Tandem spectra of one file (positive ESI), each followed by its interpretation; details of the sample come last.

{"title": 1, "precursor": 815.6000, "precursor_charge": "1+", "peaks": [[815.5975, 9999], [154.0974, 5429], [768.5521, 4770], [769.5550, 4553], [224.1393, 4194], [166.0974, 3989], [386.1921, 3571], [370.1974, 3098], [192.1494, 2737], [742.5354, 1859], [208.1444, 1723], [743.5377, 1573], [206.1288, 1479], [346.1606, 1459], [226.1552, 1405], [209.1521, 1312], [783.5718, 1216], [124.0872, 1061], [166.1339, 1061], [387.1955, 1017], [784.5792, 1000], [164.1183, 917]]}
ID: Small ions: 166.1339 C9H16N3+, 166.0974 C8H12N3O+, 164.1183 C9H14N3+, 154.0974 C7H12N3O+, 124.0872 C6H10N3+. tR 7.2 min.

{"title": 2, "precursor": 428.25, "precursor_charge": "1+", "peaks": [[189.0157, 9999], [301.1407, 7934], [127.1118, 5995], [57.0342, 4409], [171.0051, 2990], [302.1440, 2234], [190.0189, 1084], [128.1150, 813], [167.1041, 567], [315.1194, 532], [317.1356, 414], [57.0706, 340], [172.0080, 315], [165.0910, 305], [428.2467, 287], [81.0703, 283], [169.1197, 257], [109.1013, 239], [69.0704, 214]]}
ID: Tentative composition C24H36NaO5+. What was isolated is the M+1 isotope of that ion. tR 7.2 min.

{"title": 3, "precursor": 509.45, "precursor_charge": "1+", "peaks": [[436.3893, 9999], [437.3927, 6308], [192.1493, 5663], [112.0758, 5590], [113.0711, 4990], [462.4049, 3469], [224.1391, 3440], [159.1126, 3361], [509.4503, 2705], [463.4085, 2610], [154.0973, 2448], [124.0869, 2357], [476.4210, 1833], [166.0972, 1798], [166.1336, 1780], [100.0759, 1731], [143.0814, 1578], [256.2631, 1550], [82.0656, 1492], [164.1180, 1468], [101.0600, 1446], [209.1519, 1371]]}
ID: Small ions: 166.1336 C9H16N3+, 166.0972 C8H12N3O+, 164.1180 C9H14N3+, 154.0973 C7H12N3O+, 143.0814 C6H11N2O2+, 124.0869 C6H10N3+, 113.0711 C5H9N2O+, 112.0758 C6H10NO+, 101.0600 C5H9O2+, 100.0759 C5H10NO+, 82.0656 C5H8N+. tR 7.2 min.

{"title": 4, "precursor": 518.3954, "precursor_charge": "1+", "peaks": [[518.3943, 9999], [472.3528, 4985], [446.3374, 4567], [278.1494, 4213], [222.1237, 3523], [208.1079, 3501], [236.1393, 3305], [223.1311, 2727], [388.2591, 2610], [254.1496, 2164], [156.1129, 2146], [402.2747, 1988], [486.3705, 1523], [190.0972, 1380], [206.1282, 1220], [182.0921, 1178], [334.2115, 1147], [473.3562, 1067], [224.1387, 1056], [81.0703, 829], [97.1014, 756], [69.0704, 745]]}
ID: Small ions: 156.1129 C7H14N3O+, 97.1014 C7H13+, 81.0703 C6H9+, 69.0704 C5H9+. tR 7.2 min.

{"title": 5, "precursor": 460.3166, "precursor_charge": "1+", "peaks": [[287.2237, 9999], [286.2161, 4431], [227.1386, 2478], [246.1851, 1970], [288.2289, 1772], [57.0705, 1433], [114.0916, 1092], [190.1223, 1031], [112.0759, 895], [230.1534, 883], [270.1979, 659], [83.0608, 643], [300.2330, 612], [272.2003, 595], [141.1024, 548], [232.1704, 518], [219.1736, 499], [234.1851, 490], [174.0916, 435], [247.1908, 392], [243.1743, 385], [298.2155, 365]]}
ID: Small ions: 141.1024 C7H13N2O+, 114.0916 C6H12NO+, 112.0759 C6H10NO+, 83.0608 C4H7N2+, 57.0705 C4H9+. tR 7.2 min.

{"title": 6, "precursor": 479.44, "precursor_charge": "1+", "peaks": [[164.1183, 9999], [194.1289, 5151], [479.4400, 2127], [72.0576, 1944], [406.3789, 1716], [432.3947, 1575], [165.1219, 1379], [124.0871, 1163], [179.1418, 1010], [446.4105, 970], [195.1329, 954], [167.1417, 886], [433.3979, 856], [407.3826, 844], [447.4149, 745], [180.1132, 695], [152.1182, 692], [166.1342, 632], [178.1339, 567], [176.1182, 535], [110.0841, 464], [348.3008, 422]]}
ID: Small ions: 166.1342 C9H16N3+, 164.1183 C9H14N3+, 152.1182 C8H14N3+, 124.0871 C6H10N3+. tR 7.3 min.

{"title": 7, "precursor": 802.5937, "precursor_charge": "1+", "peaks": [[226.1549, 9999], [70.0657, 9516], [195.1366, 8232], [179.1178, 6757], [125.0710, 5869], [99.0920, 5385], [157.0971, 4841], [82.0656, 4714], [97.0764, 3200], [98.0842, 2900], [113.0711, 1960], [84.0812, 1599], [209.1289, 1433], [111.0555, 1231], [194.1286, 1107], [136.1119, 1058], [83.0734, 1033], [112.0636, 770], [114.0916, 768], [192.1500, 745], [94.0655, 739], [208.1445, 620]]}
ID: Small ions: 136.1119 C9H14N+, 125.0710 C6H9N2O+, 114.0916 C6H12NO+, 113.0711 C5H9N2O+, 111.0555 C5H7N2O+, 99.0920 C5H11N2+, 97.0764 C5H9N2+, 94.0655 C6H8N+, 84.0812 C5H10N+, 82.0656 C5H8N+, 70.0657 C4H8N+. tR 7.3 min.

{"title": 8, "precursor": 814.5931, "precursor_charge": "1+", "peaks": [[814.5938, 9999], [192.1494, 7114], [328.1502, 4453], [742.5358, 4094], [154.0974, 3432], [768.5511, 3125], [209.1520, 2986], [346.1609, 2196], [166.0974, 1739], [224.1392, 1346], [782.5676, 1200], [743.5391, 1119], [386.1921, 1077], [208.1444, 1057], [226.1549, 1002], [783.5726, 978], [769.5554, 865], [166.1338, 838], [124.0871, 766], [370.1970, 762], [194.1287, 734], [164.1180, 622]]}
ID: Small ions: 166.1338 C9H16N3+, 166.0974 C8H12N3O+, 164.1180 C9H14N3+, 154.0974 C7H12N3O+, 124.0871 C6H10N3+. tR 7.3 min.

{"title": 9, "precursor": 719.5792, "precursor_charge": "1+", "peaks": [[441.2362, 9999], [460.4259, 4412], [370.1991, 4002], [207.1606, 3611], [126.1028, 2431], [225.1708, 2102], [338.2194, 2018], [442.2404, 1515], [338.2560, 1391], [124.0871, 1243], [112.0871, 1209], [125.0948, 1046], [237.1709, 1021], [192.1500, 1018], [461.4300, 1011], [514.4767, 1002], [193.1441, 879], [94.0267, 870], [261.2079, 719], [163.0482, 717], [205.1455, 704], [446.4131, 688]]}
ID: Small ions: 126.1028 C6H12N3+, 124.0871 C6H10N3+, 112.0871 C5H10N3+. tR 7.3 min.

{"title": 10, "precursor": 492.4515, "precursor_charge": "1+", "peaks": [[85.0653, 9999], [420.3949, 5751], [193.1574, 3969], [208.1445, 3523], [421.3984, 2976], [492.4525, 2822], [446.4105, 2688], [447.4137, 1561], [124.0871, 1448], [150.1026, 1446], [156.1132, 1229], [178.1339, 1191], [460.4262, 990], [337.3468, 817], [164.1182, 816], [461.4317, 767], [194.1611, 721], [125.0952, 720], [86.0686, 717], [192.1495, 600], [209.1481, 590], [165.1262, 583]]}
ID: Small ions: 164.1182 C9H14N3+, 156.1132 C7H14N3O+, 150.1026 C8H12N3+, 124.0871 C6H10N3+, 85.0653 C5H9O+. tR 7.3 min.

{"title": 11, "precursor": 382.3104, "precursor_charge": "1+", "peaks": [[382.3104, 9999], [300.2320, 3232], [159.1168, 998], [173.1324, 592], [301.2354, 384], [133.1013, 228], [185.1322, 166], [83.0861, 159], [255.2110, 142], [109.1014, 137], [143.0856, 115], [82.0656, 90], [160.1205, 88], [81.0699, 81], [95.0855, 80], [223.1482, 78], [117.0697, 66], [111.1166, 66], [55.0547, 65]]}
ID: Small ions: 173.1324 C13H17+, 159.1168 C12H15+, 133.1013 C10H13+. tR 7.3 min.

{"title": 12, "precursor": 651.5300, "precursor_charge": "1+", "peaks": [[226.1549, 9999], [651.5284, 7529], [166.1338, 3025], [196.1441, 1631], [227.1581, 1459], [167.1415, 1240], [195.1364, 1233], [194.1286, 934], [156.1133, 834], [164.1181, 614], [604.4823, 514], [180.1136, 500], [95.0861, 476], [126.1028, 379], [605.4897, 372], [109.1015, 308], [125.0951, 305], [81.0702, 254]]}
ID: Small ions: 166.1338 C9H16N3+, 164.1181 C9H14N3+, 156.1133 C7H14N3O+. tR 7.3 min.

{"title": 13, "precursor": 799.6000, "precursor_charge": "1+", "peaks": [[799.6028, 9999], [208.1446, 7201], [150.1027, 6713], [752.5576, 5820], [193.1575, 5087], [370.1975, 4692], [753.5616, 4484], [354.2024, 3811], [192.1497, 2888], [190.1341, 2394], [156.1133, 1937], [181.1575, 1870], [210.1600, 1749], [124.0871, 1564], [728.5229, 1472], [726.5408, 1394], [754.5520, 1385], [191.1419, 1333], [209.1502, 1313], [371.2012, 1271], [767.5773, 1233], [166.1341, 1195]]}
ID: Small ions: 166.1341 C9H16N3+, 156.1133 C7H14N3O+, 150.1027 C8H12N3+, 124.0871 C6H10N3+. tR 7.3 min.

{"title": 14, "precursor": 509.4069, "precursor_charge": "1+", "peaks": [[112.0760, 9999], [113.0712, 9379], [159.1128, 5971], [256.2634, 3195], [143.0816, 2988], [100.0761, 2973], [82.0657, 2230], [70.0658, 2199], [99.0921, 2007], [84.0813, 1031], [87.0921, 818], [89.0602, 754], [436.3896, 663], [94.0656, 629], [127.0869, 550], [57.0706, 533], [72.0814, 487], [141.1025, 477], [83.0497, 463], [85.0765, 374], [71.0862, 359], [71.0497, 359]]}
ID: Small ions: 143.0816 C6H11N2O2+, 127.0869 C6H11N2O+, 113.0712 C5H9N2O+, 112.0760 C6H10NO+, 100.0761 C5H10NO+, 99.0921 C5H11N2+, 94.0656 C6H8N+, 89.0602 C4H9O2+, 87.0921 C4H11N2+, 84.0813 C5H10N+, 82.0657 C5H8N+, 70.0658 C4H8N+, 57.0706 C4H9+. tR 7.3 min.

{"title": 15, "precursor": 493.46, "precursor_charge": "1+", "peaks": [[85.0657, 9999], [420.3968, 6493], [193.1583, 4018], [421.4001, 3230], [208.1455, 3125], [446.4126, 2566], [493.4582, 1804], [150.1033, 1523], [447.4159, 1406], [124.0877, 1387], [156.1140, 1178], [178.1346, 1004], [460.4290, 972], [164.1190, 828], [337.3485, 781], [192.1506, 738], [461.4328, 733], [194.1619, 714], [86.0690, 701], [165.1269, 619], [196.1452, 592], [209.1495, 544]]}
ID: Small ions: 85.0657 C5H9O+. tR 7.4 min.

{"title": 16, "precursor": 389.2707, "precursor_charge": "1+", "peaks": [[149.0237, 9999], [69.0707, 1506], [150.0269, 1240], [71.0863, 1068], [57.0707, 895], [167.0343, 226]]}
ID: Small ions: 71.0863 C5H11+, 69.0707 C5H9+, 57.0707 C4H9+. tR 7.4 min.

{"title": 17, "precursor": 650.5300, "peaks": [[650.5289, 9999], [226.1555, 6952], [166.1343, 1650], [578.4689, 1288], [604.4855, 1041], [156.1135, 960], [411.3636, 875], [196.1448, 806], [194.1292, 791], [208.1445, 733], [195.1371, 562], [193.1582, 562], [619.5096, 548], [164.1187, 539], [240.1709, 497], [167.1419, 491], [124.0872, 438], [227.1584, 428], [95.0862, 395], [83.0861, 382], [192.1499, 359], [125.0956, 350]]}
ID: Small ions: 156.1135 C7H14N3O+, 124.0872 C6H10N3+, 95.0862 C7H11+, 83.0861 C6H11+. tR 7.4 min.

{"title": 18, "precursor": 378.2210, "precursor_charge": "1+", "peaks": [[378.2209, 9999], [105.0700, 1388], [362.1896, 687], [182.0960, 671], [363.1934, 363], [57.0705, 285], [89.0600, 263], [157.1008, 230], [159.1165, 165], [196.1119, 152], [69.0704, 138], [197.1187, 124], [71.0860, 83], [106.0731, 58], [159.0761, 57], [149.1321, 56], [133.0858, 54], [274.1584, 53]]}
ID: Small ions: 159.1165 C12H15+, 157.1008 C12H13+, 105.0700 C8H9+, 89.0600 C4H9O2+, 71.0860 C5H11+, 69.0704 C5H9+, 57.0705 C4H9+. tR 7.4 min.

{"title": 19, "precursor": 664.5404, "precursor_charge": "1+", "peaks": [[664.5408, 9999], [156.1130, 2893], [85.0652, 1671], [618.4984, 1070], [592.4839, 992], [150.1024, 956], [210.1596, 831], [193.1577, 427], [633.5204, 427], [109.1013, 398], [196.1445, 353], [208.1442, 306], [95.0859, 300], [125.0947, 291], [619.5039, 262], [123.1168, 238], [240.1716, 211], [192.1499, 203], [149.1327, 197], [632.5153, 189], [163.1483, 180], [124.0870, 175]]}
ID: Small ions: 163.1483 C12H19+, 156.1130 C7H14N3O+, 150.1024 C8H12N3+, 149.1327 C11H17+, 124.0870 C6H10N3+, 123.1168 C9H15+, 109.1013 C8H13+, 95.0859 C7H11+, 85.0652 C5H9O+. tR 7.4 min.

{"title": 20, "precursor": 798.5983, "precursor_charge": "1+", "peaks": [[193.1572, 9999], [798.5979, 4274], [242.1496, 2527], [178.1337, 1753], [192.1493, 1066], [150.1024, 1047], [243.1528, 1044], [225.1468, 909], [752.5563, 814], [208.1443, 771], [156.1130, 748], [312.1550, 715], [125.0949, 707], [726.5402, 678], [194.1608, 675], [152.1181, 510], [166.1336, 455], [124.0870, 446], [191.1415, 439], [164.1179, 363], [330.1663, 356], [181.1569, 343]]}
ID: Small ions: 156.1130 C7H14N3O+, 152.1181 C8H14N3+, 150.1024 C8H12N3+. tR 7.4 min.

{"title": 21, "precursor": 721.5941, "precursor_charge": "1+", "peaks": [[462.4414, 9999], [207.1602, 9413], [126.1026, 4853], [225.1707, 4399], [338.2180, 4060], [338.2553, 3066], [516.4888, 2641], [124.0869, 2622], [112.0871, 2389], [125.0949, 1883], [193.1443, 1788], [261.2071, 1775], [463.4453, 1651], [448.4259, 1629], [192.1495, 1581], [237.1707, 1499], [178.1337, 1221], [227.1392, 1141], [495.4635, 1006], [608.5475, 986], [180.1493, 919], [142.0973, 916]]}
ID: Small ions: 142.0973 C6H12N3O+, 126.1026 C6H12N3+, 124.0869 C6H10N3+, 112.0871 C5H10N3+. tR 7.4 min.

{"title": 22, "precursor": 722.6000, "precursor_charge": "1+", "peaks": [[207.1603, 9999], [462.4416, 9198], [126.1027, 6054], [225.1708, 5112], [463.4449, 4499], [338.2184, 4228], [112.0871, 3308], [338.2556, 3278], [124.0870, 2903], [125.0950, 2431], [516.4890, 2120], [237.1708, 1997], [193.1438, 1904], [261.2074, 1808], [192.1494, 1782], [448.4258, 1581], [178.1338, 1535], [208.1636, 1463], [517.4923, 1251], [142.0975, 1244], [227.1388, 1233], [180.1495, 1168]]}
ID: Small ions: 142.0975 C6H12N3O+, 126.1027 C6H12N3+, 124.0870 C6H10N3+, 112.0871 C5H10N3+. tR 7.4 min.

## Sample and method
Organism: Euphorbiaceae
MS platform: Q-Exactive Plus
Preparation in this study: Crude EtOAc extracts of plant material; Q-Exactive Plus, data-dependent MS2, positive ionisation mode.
Method: Q-Exactive Plus, ddMS2, positive mode
Extract: ethyl acetate
Material: plant crude extract
Setting: New Caledonia
Dataset: New Caledonian Euphorbiaceae part1
Repository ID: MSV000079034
